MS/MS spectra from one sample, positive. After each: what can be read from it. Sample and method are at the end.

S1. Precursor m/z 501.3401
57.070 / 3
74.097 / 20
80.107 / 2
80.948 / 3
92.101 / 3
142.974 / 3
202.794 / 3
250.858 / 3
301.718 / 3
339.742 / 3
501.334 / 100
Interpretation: By mass alone: 74.097 C4H12N+, 57.070 C4H9+. No confident formula. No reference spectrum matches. RT 10.8 min.

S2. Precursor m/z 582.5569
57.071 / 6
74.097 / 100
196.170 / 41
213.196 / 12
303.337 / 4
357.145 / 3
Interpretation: By mass alone: 74.097 C4H12N+, 57.071 C4H9+. Tentative formulas, best first: C35H72N3O3+ 0.27. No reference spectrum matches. RT 11.3 min.

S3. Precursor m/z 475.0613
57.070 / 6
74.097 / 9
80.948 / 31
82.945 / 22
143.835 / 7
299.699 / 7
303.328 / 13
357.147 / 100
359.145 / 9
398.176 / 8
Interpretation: By mass alone: 74.097 C4H12N+, 57.070 C4H9+. No confident formula. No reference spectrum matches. RT 11.6 min.

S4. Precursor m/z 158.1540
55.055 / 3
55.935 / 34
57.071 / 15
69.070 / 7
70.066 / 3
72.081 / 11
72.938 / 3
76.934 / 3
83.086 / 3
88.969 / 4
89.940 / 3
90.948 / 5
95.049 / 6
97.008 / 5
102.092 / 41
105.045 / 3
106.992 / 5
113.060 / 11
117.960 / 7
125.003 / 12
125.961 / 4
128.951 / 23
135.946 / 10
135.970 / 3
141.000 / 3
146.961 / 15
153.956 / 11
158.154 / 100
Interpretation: Losses from the precursor: C4H8 to 102.092. C9H20NO+; most likely C9H19NO as [M+H]+. No structure assigned. RT 9.5 min.

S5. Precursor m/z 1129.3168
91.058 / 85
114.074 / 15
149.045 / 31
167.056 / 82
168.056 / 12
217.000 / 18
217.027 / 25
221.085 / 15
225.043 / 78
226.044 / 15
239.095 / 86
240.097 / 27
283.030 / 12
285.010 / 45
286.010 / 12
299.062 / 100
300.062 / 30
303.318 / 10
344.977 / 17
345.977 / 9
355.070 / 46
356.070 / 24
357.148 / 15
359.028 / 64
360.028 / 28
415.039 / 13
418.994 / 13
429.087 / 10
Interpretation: Reads as siloxane background ion. Estimated probability 0.95. RT 11.3 min.

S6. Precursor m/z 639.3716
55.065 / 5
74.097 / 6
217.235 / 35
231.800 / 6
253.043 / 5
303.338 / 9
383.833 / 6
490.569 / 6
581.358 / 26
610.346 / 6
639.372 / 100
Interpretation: Composition C32H56NaO11+; not identified further. This ion alone may not settle the call. RT 10.0 min.

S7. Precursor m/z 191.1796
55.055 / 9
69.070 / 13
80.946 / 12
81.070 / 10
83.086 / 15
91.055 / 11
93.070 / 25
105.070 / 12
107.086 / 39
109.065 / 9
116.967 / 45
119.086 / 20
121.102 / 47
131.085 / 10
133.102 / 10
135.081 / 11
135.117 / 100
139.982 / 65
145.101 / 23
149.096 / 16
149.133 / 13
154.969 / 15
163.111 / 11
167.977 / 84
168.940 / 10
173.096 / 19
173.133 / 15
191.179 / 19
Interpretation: Losses from the precursor: C3H6 to 149.133, C4H8 to 135.117. Composition C14H23+; not identified further. RT 9.1 min.

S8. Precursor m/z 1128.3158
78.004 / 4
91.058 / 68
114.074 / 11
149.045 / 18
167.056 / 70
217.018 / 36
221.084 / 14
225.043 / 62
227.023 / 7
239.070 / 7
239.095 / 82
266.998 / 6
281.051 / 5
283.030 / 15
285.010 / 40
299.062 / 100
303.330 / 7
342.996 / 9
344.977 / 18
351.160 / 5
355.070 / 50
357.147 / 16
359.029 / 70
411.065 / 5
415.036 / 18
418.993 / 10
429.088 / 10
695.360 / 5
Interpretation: Reads as siloxane background ion. Estimated probability 0.95. RT 11.2 min.

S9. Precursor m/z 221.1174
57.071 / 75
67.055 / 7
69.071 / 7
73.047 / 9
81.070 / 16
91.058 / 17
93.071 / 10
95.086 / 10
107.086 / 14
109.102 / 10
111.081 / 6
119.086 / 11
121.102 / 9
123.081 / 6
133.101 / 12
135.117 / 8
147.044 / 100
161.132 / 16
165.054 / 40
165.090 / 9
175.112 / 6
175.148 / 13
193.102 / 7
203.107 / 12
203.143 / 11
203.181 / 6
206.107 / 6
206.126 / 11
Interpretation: Losses from the precursor: H2O to 203.107, C4H8 to 165.054. C13H17O3+; most likely C13H16O3 as [M+H]+. No structure assigned. This scan alone may not settle the call. Estimated probability 0.86. RT 9.7 min.

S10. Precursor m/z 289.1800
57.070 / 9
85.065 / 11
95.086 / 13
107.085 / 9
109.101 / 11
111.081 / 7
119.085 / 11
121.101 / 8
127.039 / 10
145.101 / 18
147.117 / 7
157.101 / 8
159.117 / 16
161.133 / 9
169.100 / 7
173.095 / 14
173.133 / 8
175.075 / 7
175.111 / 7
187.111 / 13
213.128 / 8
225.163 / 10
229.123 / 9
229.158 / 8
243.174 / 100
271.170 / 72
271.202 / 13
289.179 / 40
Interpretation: Losses from the precursor: H2O to 271.170, CH2O2 to 243.174. Composition C18H25O3+; not identified further. This scan alone may not settle the call. Estimated probability 0.97. RT 9.5 min.

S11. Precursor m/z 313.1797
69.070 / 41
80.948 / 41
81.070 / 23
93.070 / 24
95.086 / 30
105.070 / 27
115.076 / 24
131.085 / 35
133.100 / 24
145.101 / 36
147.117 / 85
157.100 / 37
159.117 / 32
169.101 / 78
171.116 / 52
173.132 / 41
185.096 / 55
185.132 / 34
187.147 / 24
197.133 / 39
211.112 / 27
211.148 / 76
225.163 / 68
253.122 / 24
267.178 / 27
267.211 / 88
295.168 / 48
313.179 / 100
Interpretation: Composition C20H25O3+; not identified further. This scan alone may not settle the call. RT 9.7 min.

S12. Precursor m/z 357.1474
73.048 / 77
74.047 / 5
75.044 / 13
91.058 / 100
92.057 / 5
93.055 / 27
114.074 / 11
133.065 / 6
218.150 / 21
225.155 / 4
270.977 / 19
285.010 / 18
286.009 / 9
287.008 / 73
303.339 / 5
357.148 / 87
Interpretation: By mass alone: 133.065 C9H9O+, 93.055 C3H9O3+, 75.044 C3H7O2+. No confident formula. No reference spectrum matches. RT 10.2 min.

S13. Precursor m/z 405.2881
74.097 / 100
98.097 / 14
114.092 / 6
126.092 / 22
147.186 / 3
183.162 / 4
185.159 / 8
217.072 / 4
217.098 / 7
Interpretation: By mass alone: 126.092 C7H12NO+, 98.097 C6H12N+, 74.097 C4H12N+. No confident formula. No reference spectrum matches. RT 10.9 min.

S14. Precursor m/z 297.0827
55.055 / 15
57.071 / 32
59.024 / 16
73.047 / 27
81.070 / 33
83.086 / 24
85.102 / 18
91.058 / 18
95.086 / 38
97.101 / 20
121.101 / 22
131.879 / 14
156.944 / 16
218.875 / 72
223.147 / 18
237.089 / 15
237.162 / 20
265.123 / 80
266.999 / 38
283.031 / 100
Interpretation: By mass alone: 95.086 C7H11+, 81.070 C6H9+, 57.071 C4H9+. No confident formula. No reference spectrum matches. RT 10.2 min.

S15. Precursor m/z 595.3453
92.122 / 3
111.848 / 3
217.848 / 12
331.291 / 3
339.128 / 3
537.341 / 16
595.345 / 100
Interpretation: Main product ions: 537.341 C28H50NaO8+, 339.128 C11H24NaO10+. Best ion formula, uncertain: C30H52NaO10+. RT 10.0 min.

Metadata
Source given for the study: environmental samples
Mass spectrometer: Q Exactive HF
Preparation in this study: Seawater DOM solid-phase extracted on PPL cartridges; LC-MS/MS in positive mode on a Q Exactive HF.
Extract: PPL solid-phase extraction
Material: seawater dissolved organic matter
Method: LC-MS/MS positive mode, Q Exactive HF
Setting: incubation experiment E2
Study: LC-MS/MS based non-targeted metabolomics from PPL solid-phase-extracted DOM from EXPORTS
